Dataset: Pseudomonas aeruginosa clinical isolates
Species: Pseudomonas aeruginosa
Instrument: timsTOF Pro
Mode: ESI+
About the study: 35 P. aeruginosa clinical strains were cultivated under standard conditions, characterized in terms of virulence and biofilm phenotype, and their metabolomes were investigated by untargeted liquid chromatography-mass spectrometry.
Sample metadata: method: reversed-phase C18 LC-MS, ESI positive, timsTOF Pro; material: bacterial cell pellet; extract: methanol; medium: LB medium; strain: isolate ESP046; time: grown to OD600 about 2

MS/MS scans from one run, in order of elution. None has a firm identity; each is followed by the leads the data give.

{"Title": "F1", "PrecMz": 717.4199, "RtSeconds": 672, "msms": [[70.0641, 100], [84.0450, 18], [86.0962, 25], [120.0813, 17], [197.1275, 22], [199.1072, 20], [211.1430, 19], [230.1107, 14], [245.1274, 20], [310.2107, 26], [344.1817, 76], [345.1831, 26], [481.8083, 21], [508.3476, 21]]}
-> Fragments with one fitting formula: 120.0813 C8H10N+, 86.0962 C5H12N+, 84.0450 C4H6NO+. No formula scored well. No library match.

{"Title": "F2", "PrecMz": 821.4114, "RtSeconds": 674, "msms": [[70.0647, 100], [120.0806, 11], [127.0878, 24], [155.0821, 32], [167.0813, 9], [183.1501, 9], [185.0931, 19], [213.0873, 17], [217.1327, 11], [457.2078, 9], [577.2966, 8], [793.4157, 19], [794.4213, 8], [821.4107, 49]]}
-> Neutral losses: CO to 793.4157. Fragments with one fitting formula: 155.0821 C7H11N2O2+, 120.0806 C8H10N+, 70.0647 C4H8N+. No formula scored well. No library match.

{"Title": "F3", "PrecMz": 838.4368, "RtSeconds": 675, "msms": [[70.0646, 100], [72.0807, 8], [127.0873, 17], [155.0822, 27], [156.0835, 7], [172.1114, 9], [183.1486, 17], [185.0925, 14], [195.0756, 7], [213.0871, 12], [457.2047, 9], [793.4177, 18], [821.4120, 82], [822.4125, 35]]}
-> Neutral losses: NH3 to 821.4120, CH3NO to 793.4177. Fragments with one fitting formula: 127.0873 C6H11N2O+, 72.0807 C4H10N+, 70.0646 C4H8N+. No formula scored well. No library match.

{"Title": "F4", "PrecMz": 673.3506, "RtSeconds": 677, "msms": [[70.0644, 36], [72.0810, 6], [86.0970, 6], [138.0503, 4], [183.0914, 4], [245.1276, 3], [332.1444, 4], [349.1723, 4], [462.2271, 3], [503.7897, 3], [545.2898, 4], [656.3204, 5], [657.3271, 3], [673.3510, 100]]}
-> Tentative composition C31H50N6NaO9+. This ion alone may not settle the call.
Peaks: 673.3510 C31H50N6NaO9+ (precursor); 183.0914 C12H11N2+; 86.0970 C5H12N+; 72.0810 C4H10N+; 70.0644 C4H8N+

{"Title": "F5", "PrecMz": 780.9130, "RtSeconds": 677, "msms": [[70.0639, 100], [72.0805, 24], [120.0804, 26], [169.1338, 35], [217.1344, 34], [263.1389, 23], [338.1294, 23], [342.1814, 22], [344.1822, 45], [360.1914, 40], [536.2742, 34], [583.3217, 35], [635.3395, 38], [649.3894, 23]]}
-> Fragments with one fitting formula: 169.1338 C9H17N2O+, 120.0804 C8H10N+, 72.0805 C4H10N+. No formula scored well. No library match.

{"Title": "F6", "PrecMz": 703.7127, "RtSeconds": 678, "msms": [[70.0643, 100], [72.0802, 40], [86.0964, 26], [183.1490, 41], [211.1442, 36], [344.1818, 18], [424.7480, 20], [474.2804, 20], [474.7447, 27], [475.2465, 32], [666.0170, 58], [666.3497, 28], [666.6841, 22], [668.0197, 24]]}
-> Fragments with one fitting formula: 86.0964 C5H12N+, 72.0802 C4H10N+. No formula scored well. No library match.

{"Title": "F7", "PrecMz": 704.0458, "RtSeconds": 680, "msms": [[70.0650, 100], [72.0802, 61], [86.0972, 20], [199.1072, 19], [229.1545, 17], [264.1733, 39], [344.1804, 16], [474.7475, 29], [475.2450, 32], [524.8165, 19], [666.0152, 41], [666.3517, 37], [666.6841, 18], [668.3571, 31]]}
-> Fragments with one fitting formula: 86.0972 C5H12N+, 72.0802 C4H10N+, 70.0650 C4H8N+. No formula scored well. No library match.

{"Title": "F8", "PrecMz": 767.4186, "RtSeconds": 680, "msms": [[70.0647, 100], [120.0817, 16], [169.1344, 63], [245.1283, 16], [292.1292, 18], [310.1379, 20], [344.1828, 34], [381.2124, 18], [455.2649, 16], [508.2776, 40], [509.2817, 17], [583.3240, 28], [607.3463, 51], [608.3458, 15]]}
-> Fragments with one fitting formula: 169.1344 C9H17N2O+, 70.0647 C4H8N+. No formula scored well. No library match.

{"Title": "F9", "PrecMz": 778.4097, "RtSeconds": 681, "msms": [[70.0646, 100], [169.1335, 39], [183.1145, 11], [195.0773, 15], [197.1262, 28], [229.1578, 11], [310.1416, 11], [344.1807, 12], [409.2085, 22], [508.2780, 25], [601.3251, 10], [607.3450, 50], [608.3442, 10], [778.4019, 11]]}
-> Fragments with one fitting formula: 169.1335 C9H17N2O+, 70.0646 C4H8N+. No formula scored well. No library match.

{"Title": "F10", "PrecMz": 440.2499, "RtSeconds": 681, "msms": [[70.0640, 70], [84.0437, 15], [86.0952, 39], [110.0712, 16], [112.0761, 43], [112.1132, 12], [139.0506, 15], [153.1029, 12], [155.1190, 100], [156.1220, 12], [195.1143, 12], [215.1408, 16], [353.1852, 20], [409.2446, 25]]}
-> Fragments with one fitting formula: 153.1029 C8H13N2O+, 139.0506 C6H7N2O2+, 112.0761 C6H10NO+, 110.0712 C5H8N3+. No formula scored well. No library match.

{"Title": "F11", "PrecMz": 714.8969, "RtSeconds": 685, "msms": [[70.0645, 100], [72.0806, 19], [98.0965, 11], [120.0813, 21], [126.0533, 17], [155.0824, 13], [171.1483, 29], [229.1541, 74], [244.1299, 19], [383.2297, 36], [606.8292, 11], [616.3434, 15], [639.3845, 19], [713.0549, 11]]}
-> Fragments with one fitting formula: 120.0813 C8H10N+, 98.0965 C6H12N+, 72.0806 C4H10N+, 70.0645 C4H8N+. No formula scored well. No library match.

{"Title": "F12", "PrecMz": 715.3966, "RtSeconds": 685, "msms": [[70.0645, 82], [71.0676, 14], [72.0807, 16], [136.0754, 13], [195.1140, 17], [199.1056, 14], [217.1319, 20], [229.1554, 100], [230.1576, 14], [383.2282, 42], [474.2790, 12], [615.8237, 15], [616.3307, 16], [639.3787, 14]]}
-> Fragments with one fitting formula: 72.0807 C4H10N+, 70.0645 C4H8N+. No formula scored well. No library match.

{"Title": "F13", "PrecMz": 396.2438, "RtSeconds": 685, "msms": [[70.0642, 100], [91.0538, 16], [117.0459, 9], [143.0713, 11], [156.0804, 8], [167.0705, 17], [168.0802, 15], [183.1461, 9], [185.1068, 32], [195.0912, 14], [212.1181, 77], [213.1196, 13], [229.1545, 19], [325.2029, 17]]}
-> Fragments with one fitting formula: 156.0804 C11H10N+, 91.0538 C7H7+. No formula scored well. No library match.

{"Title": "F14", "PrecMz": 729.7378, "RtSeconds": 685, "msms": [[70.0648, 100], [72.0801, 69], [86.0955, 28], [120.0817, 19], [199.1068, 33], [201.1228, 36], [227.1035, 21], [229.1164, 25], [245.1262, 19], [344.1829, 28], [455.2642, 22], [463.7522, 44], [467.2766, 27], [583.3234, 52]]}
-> Fragments with one fitting formula: 70.0648 C4H8N+. No formula scored well. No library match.

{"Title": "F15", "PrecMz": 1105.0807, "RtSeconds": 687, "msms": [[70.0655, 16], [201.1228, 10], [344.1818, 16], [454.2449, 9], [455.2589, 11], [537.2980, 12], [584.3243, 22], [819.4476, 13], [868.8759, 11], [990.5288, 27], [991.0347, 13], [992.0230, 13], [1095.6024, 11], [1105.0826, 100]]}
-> Fragments with one fitting formula: 70.0655 C4H8N+. No formula scored well. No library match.

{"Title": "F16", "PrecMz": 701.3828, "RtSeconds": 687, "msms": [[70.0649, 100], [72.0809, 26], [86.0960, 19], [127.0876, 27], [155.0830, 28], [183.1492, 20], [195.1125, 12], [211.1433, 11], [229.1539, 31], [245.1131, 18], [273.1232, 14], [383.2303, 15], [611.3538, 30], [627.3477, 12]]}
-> Fragments with one fitting formula: 86.0960 C5H12N+, 72.0809 C4H10N+, 70.0649 C4H8N+. No formula scored well. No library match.

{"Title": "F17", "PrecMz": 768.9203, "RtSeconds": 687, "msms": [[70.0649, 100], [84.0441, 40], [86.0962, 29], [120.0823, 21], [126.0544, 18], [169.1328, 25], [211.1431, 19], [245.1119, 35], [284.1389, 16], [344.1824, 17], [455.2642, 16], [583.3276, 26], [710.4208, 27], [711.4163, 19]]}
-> Fragments with one fitting formula: 86.0962 C5H12N+, 84.0441 C4H6NO+, 70.0649 C4H8N+. No formula scored well. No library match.

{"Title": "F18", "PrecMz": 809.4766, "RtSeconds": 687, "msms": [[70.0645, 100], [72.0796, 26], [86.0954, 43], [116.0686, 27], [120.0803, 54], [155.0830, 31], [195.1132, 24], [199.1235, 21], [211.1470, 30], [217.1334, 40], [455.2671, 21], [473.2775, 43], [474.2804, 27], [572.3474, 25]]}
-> Fragments with one fitting formula: 120.0803 C8H10N+, 70.0645 C4H8N+. No formula scored well. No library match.

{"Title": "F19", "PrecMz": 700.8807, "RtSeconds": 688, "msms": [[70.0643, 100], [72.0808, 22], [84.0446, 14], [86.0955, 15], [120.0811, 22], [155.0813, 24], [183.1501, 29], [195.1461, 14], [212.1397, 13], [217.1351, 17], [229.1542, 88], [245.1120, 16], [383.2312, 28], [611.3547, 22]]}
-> Fragments with one fitting formula: 120.0811 C8H10N+, 84.0446 C4H6NO+, 72.0808 C4H10N+. No formula scored well. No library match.

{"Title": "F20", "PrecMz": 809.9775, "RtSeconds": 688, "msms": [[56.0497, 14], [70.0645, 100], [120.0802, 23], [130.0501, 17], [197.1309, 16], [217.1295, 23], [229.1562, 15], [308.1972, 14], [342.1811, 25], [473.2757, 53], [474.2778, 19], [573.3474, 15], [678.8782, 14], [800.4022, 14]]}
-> Fragments with one fitting formula: 130.0501 C5H8NO3+, 120.0802 C8H10N+, 70.0645 C4H8N+, 56.0497 C3H6N+. No formula scored well. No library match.

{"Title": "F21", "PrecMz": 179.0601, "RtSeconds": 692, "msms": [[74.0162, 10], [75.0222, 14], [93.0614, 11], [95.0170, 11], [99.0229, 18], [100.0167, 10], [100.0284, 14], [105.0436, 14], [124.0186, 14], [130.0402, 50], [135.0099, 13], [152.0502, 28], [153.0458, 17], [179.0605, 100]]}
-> Tentative composition C12H7N2+. Possibly formed in the source.

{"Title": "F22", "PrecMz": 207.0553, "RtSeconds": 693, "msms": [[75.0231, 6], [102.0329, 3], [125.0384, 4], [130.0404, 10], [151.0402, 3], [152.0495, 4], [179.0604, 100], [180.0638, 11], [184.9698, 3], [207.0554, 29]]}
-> Composition C13H7N2O+; not identified further.
Peaks: 207.0554 C13H7N2O+ (precursor); 179.0604 C12H7N2+; 152.0495 C11H6N+
Structure candidates for C13H8N2O2 [M+H-H2O]+, most likely first: phenazine-1-carboxylic acid, O=C(O)c1cccc2nc3ccccc3nc12, p=0.30; something else, p=0.70

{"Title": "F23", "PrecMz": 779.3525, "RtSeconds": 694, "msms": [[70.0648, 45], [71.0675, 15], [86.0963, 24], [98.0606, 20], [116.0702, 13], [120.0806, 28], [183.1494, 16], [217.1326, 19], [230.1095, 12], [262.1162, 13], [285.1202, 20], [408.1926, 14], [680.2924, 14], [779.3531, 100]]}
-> Fragments with one fitting formula: 120.0806 C8H10N+, 116.0702 C5H10NO2+, 98.0606 C5H8NO+, 86.0963 C5H12N+, 70.0648 C4H8N+. No formula scored well. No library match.

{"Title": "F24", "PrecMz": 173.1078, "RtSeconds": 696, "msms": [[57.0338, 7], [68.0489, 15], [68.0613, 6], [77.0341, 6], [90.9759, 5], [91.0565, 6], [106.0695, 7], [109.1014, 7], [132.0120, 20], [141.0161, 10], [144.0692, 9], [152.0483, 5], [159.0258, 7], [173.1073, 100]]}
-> Tentative composition C11H13N2+.

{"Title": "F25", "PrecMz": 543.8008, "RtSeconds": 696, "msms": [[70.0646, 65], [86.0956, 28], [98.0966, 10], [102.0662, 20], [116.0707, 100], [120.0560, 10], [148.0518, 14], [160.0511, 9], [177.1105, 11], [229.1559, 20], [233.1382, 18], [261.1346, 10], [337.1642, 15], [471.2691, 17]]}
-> Fragments with one fitting formula: 116.0707 C5H10NO2+, 102.0662 C3H8N3O+, 98.0966 C6H12N+, 70.0646 C4H8N+. No formula scored well. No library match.

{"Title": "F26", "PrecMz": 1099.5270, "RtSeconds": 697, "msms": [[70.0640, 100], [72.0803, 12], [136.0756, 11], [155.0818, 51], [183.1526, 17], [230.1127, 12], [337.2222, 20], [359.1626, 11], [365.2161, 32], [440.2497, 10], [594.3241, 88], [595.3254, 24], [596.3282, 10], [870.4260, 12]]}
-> Fragments with one fitting formula: 155.0818 C7H11N2O2+, 136.0756 C8H10NO+, 72.0803 C4H10N+. No formula scored well. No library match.

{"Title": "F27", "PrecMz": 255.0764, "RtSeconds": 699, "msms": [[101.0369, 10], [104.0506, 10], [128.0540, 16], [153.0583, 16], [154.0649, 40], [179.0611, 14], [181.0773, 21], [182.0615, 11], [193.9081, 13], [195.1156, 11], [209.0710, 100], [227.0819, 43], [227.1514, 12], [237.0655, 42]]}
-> Ion C14H11N2O3+, likely [M+H]+ of C14H10N2O3; structure open. This scan alone may not settle the call.
Peaks: 237.0655 C14H9N2O2+; 227.0819 C13H11N2O2+; 209.0710 C13H9N2O+; 179.0611 C12H7N2+; 154.0649 C11H8N+; 153.0583 C11H7N+•

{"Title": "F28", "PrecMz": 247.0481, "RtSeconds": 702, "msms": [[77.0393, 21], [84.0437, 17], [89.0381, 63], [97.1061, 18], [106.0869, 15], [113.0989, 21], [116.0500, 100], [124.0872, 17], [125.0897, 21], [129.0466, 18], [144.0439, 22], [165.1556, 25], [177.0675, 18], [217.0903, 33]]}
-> Composition C13H8N2NaO2+; not identified further. This ion alone may not settle the call.

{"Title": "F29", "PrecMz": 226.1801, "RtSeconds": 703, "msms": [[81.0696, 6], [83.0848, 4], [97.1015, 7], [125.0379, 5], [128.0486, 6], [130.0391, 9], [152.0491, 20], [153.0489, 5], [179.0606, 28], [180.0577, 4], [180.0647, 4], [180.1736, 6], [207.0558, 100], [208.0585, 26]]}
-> Composition C13H24NO2+; not identified further. This scan alone may not settle the call. Much of the strong signal is not assigned to this ion.
